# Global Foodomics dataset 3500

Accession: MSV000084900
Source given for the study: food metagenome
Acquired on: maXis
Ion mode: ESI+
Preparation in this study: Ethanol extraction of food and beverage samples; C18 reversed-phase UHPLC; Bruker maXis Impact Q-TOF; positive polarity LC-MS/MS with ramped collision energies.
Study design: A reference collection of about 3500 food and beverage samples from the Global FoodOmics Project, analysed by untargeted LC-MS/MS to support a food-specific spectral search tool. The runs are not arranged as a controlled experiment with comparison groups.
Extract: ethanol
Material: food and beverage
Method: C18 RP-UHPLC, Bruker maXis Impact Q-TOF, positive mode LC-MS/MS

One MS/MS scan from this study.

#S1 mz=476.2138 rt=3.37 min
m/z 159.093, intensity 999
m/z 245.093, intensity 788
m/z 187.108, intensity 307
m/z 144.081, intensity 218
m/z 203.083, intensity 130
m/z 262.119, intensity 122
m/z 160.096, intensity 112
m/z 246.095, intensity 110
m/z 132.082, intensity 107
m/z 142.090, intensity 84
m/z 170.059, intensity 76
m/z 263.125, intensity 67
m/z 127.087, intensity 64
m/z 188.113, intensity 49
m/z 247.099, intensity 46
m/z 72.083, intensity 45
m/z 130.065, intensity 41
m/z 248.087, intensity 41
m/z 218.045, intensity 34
By mass alone: 159.093 C10H11N2+, 144.081 C10H10N+, 132.082 C9H10N+, 127.087 C6H11N2O+. Often a marker: 159.093 (tryptophan immonium); isomers are possible.
